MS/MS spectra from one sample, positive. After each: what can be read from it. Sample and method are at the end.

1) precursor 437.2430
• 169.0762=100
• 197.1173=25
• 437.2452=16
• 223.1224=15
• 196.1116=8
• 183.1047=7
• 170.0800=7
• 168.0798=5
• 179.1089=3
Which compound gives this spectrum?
Ion formula probably C26H33N2O4+. tR 9.6 min.
Peak formulas, by exact mass: 168.0798 C12H10N+ | 169.0762 C11H9N2+ | 196.1116 C14H14N+ | 197.1173 C11H17O3+ | 223.1224 C15H15N2+ | 437.2452 C26H33N2O4+ (precursor)

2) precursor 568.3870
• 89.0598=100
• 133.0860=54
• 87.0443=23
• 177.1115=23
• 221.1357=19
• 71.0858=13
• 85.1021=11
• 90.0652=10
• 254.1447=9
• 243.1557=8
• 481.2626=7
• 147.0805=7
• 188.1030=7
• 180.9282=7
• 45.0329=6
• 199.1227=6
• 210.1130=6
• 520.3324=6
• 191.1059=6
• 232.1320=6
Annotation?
Low-mass fragments fit 133.0860 C6H13O3+, 89.0598 C4H9O2+, 87.0443 C4H7O2+, 71.0858 C5H11+, 45.0329 C2H5O+. tR 9.6 min.

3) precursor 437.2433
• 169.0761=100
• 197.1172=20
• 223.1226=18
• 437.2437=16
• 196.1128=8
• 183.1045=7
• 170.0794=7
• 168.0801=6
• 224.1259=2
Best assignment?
Ion formula probably C26H33N2O4+. tR 9.6 min.
Peak formulas, by exact mass: 168.0801 C12H10N+ | 169.0761 C11H9N2+ | 196.1128 C14H14N+ | 197.1172 C11H17O3+ | 223.1226 C15H15N2+ | 437.2437 C26H33N2O4+ (precursor)

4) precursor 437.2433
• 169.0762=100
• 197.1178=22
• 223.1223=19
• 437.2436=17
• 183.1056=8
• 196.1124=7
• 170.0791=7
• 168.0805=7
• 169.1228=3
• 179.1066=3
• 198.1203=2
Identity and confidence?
Ion formula probably C26H33N2O4+. tR 9.6 min.
Peak formulas, by exact mass: 168.0805 C12H10N+ | 169.0762 C11H9N2+ | 196.1124 C14H14N+ | 197.1178 C11H17O3+ | 223.1223 C15H15N2+ | 437.2436 C26H33N2O4+ (precursor)

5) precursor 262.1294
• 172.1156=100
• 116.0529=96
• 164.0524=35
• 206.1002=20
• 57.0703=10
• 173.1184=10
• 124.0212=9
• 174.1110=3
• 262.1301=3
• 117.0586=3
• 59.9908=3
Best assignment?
C12H24NOS2+; most likely C12H23NOS2 as [M+H]+. No structure assigned. This scan alone may not settle the call. tR 9.7 min.
Chance of each structure for C12H23NOS2 [M+H]+: CCCCN(CCCC)C(=S)SCC(C)=O (in silico): 11% | something else: 89%
Peak formulas, by exact mass: 57.0703 C4H9+ | 116.0529 C5H10NS+ (loss of C7H14OS) | 124.0212 C6H6NS+ (loss of C6H18OS) | 172.1156 C9H18NS+ (loss of C3H6OS) | 262.1301 C12H24NOS2+ (precursor)

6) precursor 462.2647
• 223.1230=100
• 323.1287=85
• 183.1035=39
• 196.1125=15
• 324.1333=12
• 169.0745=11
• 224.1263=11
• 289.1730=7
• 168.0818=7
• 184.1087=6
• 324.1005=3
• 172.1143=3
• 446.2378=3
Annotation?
Ion formula probably C30H32N5+. tR 9.8 min.
Peak formulas, by exact mass: 183.1035 C13H13N+• | 196.1125 C14H14N+ | 223.1230 C15H15N2+ | 323.1287 C21H15N4+ (loss of C9H17N)

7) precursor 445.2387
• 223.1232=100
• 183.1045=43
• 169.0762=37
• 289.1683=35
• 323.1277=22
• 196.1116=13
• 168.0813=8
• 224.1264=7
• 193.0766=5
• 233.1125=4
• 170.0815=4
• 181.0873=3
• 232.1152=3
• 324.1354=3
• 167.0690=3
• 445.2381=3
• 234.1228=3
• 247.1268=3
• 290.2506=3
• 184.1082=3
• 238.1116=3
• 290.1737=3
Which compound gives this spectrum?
Ion formula probably C30H29N4+. This ion alone may not settle the call. tR 9.8 min.
Peak formulas, by exact mass: 168.0813 C12H10N+ | 169.0762 C11H9N2+ | 183.1045 C13H13N+• | 193.0766 C13H9N2+ | 196.1116 C14H14N+ | 223.1232 C15H15N2+ | 445.2381 C30H29N4+ (precursor)

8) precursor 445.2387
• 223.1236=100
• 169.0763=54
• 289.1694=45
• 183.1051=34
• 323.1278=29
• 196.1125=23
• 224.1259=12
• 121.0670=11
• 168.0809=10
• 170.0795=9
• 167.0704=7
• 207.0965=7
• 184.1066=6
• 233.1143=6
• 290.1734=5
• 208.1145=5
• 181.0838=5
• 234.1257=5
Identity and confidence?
Ion formula probably C30H29N4+. This ion alone may not settle the call. tR 9.8 min.
Peak formulas, by exact mass: 168.0809 C12H10N+ | 169.0763 C11H9N2+ | 183.1051 C13H13N+• | 196.1125 C14H14N+ | 223.1236 C15H15N2+ | 289.1694 C20H21N2+ (loss of C10H8N2) | 323.1278 C21H15N4+ (loss of C9H14)

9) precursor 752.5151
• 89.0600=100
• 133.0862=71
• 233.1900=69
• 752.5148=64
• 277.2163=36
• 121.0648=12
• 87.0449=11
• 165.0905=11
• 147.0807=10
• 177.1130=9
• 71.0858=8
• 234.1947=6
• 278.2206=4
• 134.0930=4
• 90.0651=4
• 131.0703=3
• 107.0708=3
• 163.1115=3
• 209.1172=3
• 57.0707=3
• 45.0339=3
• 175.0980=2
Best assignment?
[M+NH4]+ of C38H70O13, probably CC(C)(C)CC(C)(C)c1ccc(OCCOCCOCCOCCOCCOCCOCCOCCOCCOCCOCCOCCO)cc1. Class: Benzene and substituted derivatives. tR 9.8 min.
Chance of each structure for C38H70O13 [M+NH4]+: CC(C)(C)CC(C)(C)c1ccc(OCCOCCOCCOCCOCCOCCOCCOCCOCCOCCOCCOCCO)cc1: 74% | CCCCCCCCc1ccc(OCCOCCOCCOCCOCCOCCOCCOCCOCCOCCOCCOCCO)cc1: 4% | something else: 22%
Peak formulas, by exact mass: 71.0858 C5H11+ from *CC(C)(C)C | 87.0449 C4H7O2+ | 89.0600 C4H9O2+ from *CCOCCO | 121.0648 C8H9O+ | 133.0862 C6H13O3+ from *CCOCCOCCO | 147.0807 C10H11O+ | 165.0905 C10H13O2+ | 177.1130 C8H17O4+ from *CCOCCOCCOCCO | 233.1900 C16H25O+ from *CCOc1ccc(C(C)(C)CC(C)(C)C)cc1 | 277.2163 C18H29O2+ from *CCOCCOc1ccc(C(C)(C)CC(C)(C)C)cc1 | 752.5148 C38H74NO13+ (precursor)

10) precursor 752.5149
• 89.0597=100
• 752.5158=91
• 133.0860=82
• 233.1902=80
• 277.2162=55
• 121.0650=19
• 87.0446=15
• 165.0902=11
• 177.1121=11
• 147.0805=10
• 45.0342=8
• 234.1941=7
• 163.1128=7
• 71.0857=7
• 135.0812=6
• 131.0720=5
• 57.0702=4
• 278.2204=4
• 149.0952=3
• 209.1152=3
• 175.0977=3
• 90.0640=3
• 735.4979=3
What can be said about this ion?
Tentatively CC(C)(C)CC(C)(C)c1ccc(OCCOCCOCCOCCOCCOCCOCCOCCOCCOCCOCCOCCO)cc1 (C38H70O13, [M+NH4]+). tR 9.8 min.
Chance of each structure for C38H70O13 [M+NH4]+: CC(C)(C)CC(C)(C)c1ccc(OCCOCCOCCOCCOCCOCCOCCOCCOCCOCCOCCOCCO)cc1: 58% | CCCCCCCCc1ccc(OCCOCCOCCOCCOCCOCCOCCOCCOCCOCCOCCOCCO)cc1: 8% | something else: 34%
Peak formulas, by exact mass: 45.0342 C2H5O+ | 57.0702 C4H9+ | 71.0857 C5H11+ | 87.0446 C4H7O2+ | 89.0597 C4H9O2+ | 121.0650 C8H9O+ | 133.0860 C6H13O3+ | 135.0812 C9H11O+ | 147.0805 C10H11O+ | 165.0902 C10H13O2+ | 177.1121 C8H17O4+ | 233.1902 C16H25O+ | 277.2162 C18H29O2+ | 752.5158 C38H74NO13+ (precursor)

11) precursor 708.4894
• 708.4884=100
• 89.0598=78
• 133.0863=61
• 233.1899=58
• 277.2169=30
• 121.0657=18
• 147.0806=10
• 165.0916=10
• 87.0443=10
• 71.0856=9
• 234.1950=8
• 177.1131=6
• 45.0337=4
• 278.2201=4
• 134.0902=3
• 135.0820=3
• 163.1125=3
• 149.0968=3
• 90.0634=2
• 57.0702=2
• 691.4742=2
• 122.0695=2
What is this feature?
Tentatively Octoxynol-11, CC(C)(C)CC(C)(C)c1ccc(OCCOCCOCCOCCOCCOCCOCCOCCOCCOCCOCCO)cc1 (C36H66O12, [M+NH4]+). tR 9.8 min.
Chance of each structure for C36H66O12 [M+NH4]+: Octoxynol-11, CC(C)(C)CC(C)(C)c1ccc(OCCOCCOCCOCCOCCOCCOCCOCCOCCOCCOCCO)cc1: 56% | CCCCCCCCc1ccc(OCCOCCOCCOCCOCCOCCOCCOCCOCCOCCOCCO)cc1: 8% | something else: 36%
Peak formulas, by exact mass: 45.0337 C2H5O+ | 71.0856 C5H11+ | 87.0443 C4H7O2+ | 89.0598 C4H9O2+ | 121.0657 C8H9O+ | 133.0863 C6H13O3+ | 147.0806 C10H11O+ | 165.0916 C10H13O2+ | 177.1131 C8H17O4+ | 233.1899 C16H25O+ | 277.2169 C18H29O2+ | 708.4884 C36H70NO12+ (precursor)

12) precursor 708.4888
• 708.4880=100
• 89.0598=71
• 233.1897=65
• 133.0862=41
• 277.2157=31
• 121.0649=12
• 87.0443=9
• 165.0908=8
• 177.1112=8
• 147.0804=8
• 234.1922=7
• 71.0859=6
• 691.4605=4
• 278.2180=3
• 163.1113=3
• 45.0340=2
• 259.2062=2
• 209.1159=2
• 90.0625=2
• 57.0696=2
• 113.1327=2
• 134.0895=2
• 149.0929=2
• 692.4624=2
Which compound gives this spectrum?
Tentatively Octoxynol-11, CC(C)(C)CC(C)(C)c1ccc(OCCOCCOCCOCCOCCOCCOCCOCCOCCOCCOCCO)cc1 (C36H66O12, [M+NH4]+). tR 9.9 min.
Chance of each structure for C36H66O12 [M+NH4]+: Octoxynol-11, CC(C)(C)CC(C)(C)c1ccc(OCCOCCOCCOCCOCCOCCOCCOCCOCCOCCOCCO)cc1: 56% | CCCCCCCCc1ccc(OCCOCCOCCOCCOCCOCCOCCOCCOCCOCCOCCO)cc1: 8% | something else: 36%
Peak formulas, by exact mass: 71.0859 C5H11+ | 87.0443 C4H7O2+ | 89.0598 C4H9O2+ | 121.0649 C8H9O+ | 133.0862 C6H13O3+ | 147.0804 C10H11O+ | 165.0908 C10H13O2+ | 177.1112 C8H17O4+ | 233.1897 C16H25O+ | 277.2157 C18H29O2+ | 691.4605 C36H67O12+ (loss of NH3) | 708.4880 C36H70NO12+ (precursor)

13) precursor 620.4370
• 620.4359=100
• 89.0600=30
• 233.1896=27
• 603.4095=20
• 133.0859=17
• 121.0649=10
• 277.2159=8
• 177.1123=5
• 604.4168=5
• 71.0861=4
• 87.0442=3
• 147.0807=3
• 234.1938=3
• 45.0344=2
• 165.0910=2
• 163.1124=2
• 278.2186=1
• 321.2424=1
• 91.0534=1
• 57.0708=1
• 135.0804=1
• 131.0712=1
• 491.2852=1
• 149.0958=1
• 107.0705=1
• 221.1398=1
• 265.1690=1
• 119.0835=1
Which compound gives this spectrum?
Tentatively Igepal CA, CC(C)(C)CC(C)(C)c1ccc(OCCOCCOCCOCCOCCOCCOCCOCCOCCO)cc1 (C32H58O10, [M+NH4]+). tR 9.9 min.
Chance of each structure for C32H58O10 [M+NH4]+: Igepal CA, CC(C)(C)CC(C)(C)c1ccc(OCCOCCOCCOCCOCCOCCOCCOCCOCCO)cc1: 58% | CCCCCCCCc1ccc(OCCOCCOCCOCCOCCOCCOCCOCCOCCO)cc1: 13% | something else: 29%
Peak formulas, by exact mass: 45.0344 C2H5O+ | 57.0708 C4H9+ | 71.0861 C5H11+ | 87.0442 C4H7O2+ | 89.0600 C4H9O2+ | 91.0534 C7H7+ | 121.0649 C8H9O+ | 133.0859 C6H13O3+ | 135.0804 C9H11O+ | 147.0807 C10H11O+ | 163.1124 C11H15O+ | 165.0910 C10H13O2+ | 177.1123 C8H17O4+ | 233.1896 C16H25O+ | 277.2159 C18H29O2+ | 321.2424 C20H33O3+ | 603.4095 C32H59O10+ (loss of NH3) | 620.4359 C32H62NO10+ (precursor)

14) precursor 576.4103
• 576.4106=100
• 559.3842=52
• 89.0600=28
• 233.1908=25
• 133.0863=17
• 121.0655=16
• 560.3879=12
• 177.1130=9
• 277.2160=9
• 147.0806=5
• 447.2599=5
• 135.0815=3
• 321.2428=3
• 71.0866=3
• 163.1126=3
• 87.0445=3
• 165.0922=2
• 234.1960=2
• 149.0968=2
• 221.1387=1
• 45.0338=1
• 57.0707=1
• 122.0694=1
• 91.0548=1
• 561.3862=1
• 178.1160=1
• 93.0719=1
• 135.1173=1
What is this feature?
[M+NH4]+ of C30H54O9, probably Anapoe-X-114, CC(C)(C)CC(C)(C)c1ccc(OCCOCCOCCOCCOCCOCCOCCOCCO)cc1. tR 9.9 min.
Chance of each structure for C30H54O9 [M+NH4]+: Anapoe-X-114, CC(C)(C)CC(C)(C)c1ccc(OCCOCCOCCOCCOCCOCCOCCOCCO)cc1: 74% | CCCCCCCCc1ccc(OCCOCCOCCOCCOCCOCCOCCOCCO)cc1: 4% | something else: 22%
Peak formulas, by exact mass: 87.0445 C4H7O2+ | 89.0600 C4H9O2+ from *CCOCCO | 121.0655 C8H9O+ | 133.0863 C6H13O3+ from *CCOCCOCCO | 147.0806 C10H11O+ | 163.1126 C11H15O+ | 177.1130 C8H17O4+ from *CCOCCOCCOCCO | 233.1908 C16H25O+ from *CCOc1ccc(C(C)(C)CC(C)(C)C)cc1 | 277.2160 C18H29O2+ from *CCOCCOc1ccc(C(C)(C)CC(C)(C)C)cc1 | 447.2599 C22H39O9+ from *c1ccc(OCCOCCOCCOCCOCCOCCOCCOCCO)cc1 | 559.3842 C30H55O9+ (loss of NH3) | 576.4106 C30H58NO9+ (precursor)

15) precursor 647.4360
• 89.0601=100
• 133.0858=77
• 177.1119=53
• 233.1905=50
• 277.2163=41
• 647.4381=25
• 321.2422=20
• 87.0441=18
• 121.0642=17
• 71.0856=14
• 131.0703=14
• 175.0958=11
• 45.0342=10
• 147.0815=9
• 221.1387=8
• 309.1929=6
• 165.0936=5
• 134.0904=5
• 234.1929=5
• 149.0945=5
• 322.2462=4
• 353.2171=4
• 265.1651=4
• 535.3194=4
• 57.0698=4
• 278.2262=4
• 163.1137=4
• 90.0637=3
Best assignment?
C34H63O11+; most likely C34H62O11 as [M+H]+. No structure assigned. tR 9.9 min.
Chance of each structure for C34H62O11 [M+H]+: Oxtoxynol-10, CC(C)(C)CC(C)(C)c1ccc(OCCOCCOCCOCCOCCOCCOCCOCCOCCOCCO)cc1: 46% | something else: 54%
Peak formulas, by exact mass: 45.0342 C2H5O+ | 71.0856 C5H11+ | 87.0441 C4H7O2+ | 89.0601 C4H9O2+ | 121.0642 C8H9O+ | 131.0703 C6H11O3+ | 133.0858 C6H13O3+ | 175.0958 C8H15O4+ | 177.1119 C8H17O4+ | 221.1387 C10H21O5+ | 233.1905 C16H25O+ | 265.1651 C12H25O6+ | 277.2163 C18H29O2+ | 321.2422 C20H33O3+ | 353.2171 C16H33O8+ | 647.4381 C34H63O11+ (precursor)

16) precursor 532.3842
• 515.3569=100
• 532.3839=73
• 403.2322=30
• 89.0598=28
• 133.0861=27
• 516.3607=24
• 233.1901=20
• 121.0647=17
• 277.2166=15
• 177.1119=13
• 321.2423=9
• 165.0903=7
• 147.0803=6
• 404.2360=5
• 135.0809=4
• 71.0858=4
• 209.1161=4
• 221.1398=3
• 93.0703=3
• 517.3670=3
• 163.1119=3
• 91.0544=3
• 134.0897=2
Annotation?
[M+NH4]+ of C28H50O8, probably CC(C)(C)CC(C)(C)c1ccc(OCCOCCOCCOCCOCCOCCOCCO)cc1. tR 9.9 min.
Chance of each structure for C28H50O8 [M+NH4]+: CC(C)(C)CC(C)(C)c1ccc(OCCOCCOCCOCCOCCOCCOCCO)cc1: 76% | CCCCCC(C)(C)c1ccc(OCCOCCOCCOCCOCCOCCOCCO)cc1: 4% | something else: 20%
Peak formulas, by exact mass: 121.0647 C8H9O+ | 135.0809 C9H11O+ | 147.0803 C10H11O+ | 165.0903 C10H13O2+ | 233.1901 C16H25O+ from *CCOc1ccc(C(C)(C)CC(C)(C)C)cc1 | 277.2166 C18H29O2+ from *CCOCCOc1ccc(C(C)(C)CC(C)(C)C)cc1 | 403.2322 C20H35O8+ from *c1ccc(OCCOCCOCCOCCOCCOCCOCCO)cc1 | 515.3569 C28H51O8+ (loss of NH3) | 532.3839 C28H54NO8+ (precursor)

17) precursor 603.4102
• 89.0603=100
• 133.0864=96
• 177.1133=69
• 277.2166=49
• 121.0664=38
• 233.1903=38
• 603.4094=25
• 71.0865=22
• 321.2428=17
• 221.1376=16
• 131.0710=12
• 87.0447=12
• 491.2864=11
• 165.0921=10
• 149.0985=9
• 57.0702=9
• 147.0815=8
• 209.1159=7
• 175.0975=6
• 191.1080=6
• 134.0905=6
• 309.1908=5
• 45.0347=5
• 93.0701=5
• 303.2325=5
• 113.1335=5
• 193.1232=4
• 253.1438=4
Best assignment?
Tentatively Igepal CA, CC(C)(C)CC(C)(C)c1ccc(OCCOCCOCCOCCOCCOCCOCCOCCOCCO)cc1 (C32H58O10, [M+H]+). tR 9.9 min.
Chance of each structure for C32H58O10 [M+H]+: Igepal CA, CC(C)(C)CC(C)(C)c1ccc(OCCOCCOCCOCCOCCOCCOCCOCCOCCO)cc1: 56% | something else: 44%
Peak formulas, by exact mass: 57.0702 C4H9+ | 87.0447 C4H7O2+ | 89.0603 C4H9O2+ | 93.0701 C7H9+ | 131.0710 C6H11O3+ | 133.0864 C6H13O3+ | 175.0975 C8H15O4+ | 193.1232 C12H17O2+ | 221.1376 C10H21O5+ | 233.1903 C16H25O+ | 253.1438 C14H21O4+ | 277.2166 C18H29O2+ | 303.2325 C20H31O2+ | 309.1908 C14H29O7+ | 321.2428 C20H33O3+ | 491.2864 C24H43O10+ (loss of C8H16) | 603.4094 C32H59O10+ (precursor)

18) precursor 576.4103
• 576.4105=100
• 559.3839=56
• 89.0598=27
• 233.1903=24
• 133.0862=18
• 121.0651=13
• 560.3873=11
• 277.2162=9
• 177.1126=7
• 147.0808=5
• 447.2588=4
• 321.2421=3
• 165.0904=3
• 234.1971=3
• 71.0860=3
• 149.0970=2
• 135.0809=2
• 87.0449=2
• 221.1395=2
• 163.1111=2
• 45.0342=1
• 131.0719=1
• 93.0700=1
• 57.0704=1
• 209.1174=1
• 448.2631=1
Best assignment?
Tentatively Anapoe-X-114, CC(C)(C)CC(C)(C)c1ccc(OCCOCCOCCOCCOCCOCCOCCOCCO)cc1 (C30H54O9, [M+NH4]+). tR 9.9 min.
Chance of each structure for C30H54O9 [M+NH4]+: Anapoe-X-114, CC(C)(C)CC(C)(C)c1ccc(OCCOCCOCCOCCOCCOCCOCCOCCO)cc1: 51% | CCCCCCCCc1ccc(OCCOCCOCCOCCOCCOCCOCCOCCO)cc1: 11% | something else: 38%
Peak formulas, by exact mass: 71.0860 C5H11+ | 89.0598 C4H9O2+ | 121.0651 C8H9O+ | 133.0862 C6H13O3+ | 135.0809 C9H11O+ | 147.0808 C10H11O+ | 149.0970 C10H13O+ | 165.0904 C10H13O2+ | 177.1126 C8H17O4+ | 233.1903 C16H25O+ | 277.2162 C18H29O2+ | 447.2588 C22H39O9+ (loss of C8H19N) | 559.3839 C30H55O9+ (loss of NH3) | 576.4105 C30H58NO9+ (precursor)

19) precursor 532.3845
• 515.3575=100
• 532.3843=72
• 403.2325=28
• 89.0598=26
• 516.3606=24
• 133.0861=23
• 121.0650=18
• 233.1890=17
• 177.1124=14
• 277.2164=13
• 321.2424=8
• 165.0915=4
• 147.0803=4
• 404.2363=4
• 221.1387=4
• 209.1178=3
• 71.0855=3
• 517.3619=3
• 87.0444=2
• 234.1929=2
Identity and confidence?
[M+NH4]+ of C28H50O8, probably CC(C)(C)CC(C)(C)c1ccc(OCCOCCOCCOCCOCCOCCOCCO)cc1. tR 9.9 min.
Chance of each structure for C28H50O8 [M+NH4]+: CC(C)(C)CC(C)(C)c1ccc(OCCOCCOCCOCCOCCOCCOCCO)cc1: 76% | CCCCCC(C)(C)c1ccc(OCCOCCOCCOCCOCCOCCOCCO)cc1: 4% | something else: 20%
Peak formulas, by exact mass: 121.0650 C8H9O+ | 165.0915 C10H13O2+ | 233.1890 C16H25O+ from *CCOc1ccc(C(C)(C)CC(C)(C)C)cc1 | 277.2164 C18H29O2+ from *CCOCCOc1ccc(C(C)(C)CC(C)(C)C)cc1 | 403.2325 C20H35O8+ from *c1ccc(OCCOCCOCCOCCOCCOCCOCCO)cc1 | 515.3575 C28H51O8+ (loss of NH3) | 532.3843 C28H54NO8+ (precursor)

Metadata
Source: Streptomyces coelicolor
Mass spectrometer: ESI-qQTOF Impact II
Preparation in this study: Ethyl acetate extraction of 100 ml cultures, resuspended in DMSO; UPLC BEH C18 with water/acetonitrile gradient, Bruker Impact II qTOF, positive mode, data-dependent MS/MS.
Sample metadata: extract: ethyl acetate crude extract; medium: A1 medium; genotype: host without cluster; method: positive mode LC-MS/MS; strain: M1146
Dataset: Streptomyces sp. BRA-346 HeterologousExpression
Keywords: Marine Bacteria, Heterologous Expression, Epoxyketone peptides, Proteasome inhibitors, Metabolomics, NP3_MS_Workflow
